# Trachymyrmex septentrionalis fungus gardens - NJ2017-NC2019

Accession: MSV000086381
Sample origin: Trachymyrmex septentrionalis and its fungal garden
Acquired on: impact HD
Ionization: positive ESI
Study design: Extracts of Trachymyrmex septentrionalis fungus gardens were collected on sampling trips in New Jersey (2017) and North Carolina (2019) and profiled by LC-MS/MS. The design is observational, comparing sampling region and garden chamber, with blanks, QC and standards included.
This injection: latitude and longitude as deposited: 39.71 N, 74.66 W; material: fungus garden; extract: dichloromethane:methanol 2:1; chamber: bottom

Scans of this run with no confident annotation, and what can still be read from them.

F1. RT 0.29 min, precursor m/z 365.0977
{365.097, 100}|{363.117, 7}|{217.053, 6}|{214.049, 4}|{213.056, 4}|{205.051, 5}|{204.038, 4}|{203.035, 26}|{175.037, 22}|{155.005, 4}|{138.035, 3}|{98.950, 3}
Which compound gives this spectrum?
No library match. No formula scored well.

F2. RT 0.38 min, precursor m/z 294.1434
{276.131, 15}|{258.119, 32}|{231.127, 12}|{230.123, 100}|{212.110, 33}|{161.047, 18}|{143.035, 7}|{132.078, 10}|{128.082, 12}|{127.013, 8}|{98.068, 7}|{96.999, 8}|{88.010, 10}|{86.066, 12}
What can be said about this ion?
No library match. No formula scored well. Losses from the precursor: H2O to 276.131. Low-mass fragments fit 128.082 C5H10N3O+.

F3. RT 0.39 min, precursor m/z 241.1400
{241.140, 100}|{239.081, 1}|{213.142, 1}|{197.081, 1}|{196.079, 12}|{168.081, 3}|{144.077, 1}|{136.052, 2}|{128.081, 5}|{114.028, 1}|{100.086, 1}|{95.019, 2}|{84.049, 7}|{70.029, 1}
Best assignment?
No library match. No formula scored well.

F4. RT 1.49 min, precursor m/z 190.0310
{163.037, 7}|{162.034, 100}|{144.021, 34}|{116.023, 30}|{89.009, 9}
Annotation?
Probably not a sample metabolite as such: calcium adduct ion, CaC6H13NOCl+. Confidence 0.62.

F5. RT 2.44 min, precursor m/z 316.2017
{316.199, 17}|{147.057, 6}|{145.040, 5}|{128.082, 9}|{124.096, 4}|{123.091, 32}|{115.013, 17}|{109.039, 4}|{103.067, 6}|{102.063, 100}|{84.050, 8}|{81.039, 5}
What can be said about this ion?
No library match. No formula scored well. Low-mass fragments fit 128.082 C5H10N3O+, 123.091 C7H11N2+.

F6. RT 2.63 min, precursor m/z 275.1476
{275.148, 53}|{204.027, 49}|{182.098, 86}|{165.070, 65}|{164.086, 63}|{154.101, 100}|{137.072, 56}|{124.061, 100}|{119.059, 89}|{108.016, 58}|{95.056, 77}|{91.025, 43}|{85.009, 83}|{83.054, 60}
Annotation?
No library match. No formula scored well.

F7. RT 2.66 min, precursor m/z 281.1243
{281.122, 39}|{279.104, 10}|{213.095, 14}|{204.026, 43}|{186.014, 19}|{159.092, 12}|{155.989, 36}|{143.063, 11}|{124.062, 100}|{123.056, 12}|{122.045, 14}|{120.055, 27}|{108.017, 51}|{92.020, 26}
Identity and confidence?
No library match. No formula scored well. Low-mass fragments fit 123.056 C6H7N2O+.

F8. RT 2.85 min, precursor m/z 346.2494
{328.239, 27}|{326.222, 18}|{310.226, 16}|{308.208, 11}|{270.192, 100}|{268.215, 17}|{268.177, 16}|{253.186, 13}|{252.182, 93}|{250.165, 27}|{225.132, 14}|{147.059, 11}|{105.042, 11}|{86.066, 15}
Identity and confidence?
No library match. No formula scored well. Losses from the precursor: H2O to 328.239.

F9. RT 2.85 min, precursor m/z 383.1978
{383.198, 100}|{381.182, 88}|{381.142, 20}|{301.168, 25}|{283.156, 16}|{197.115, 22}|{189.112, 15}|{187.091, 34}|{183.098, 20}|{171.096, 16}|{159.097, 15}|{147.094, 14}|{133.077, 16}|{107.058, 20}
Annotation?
Tentative composition C22H27N2O4+.

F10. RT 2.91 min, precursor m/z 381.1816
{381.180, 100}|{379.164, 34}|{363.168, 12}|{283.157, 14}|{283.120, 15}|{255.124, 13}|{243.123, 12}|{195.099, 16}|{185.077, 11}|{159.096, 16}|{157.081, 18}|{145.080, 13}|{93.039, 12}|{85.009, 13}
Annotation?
Ion C22H25N2O4+, likely [M+H]+ of C22H24N2O4; structure open.

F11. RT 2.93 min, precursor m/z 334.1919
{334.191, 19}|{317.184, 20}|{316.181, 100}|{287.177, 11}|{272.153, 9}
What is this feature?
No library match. Candidate ion formulas, none certain: C21H24N3O+ (score 0.65, explains 23%). Top candidate: [M+H]+ of C21H23N3O. Losses from the precursor: H2O to 316.181.

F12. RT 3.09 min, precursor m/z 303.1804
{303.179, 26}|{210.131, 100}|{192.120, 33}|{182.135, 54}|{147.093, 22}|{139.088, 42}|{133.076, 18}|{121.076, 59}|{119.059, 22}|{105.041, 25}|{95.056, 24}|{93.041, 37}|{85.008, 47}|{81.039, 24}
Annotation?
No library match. No formula scored well. Low-mass fragments fit 133.076 C8H9N2+, 121.076 C7H9N2+.

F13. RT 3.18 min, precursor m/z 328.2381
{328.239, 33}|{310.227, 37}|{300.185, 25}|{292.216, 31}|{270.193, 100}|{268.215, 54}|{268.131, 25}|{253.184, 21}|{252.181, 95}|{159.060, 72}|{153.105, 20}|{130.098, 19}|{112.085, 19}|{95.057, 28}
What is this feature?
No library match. No formula scored well. Losses from the precursor: H2O to 310.227, 2 H2O to 292.216.

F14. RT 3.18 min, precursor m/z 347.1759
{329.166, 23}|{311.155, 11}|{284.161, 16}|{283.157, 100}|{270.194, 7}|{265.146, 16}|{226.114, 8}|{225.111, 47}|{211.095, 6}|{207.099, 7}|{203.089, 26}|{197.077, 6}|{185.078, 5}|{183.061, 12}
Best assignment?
Tentative composition C22H23N2O2+. This ion alone may not settle the call. Confidence 0.79.
Assigned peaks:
- m/z 265.146 C18H19NO+•
- m/z 283.157 C18H21NO2+•
- m/z 311.155 C22H19N2+ loss of 2 H2O
- m/z 329.166 C22H21N2O+ loss of H2O

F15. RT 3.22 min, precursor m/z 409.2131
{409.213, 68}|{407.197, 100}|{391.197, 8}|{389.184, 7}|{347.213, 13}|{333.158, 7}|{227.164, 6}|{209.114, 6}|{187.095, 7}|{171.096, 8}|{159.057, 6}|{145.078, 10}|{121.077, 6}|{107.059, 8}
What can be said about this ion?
Tentative composition C24H29N2O4+.
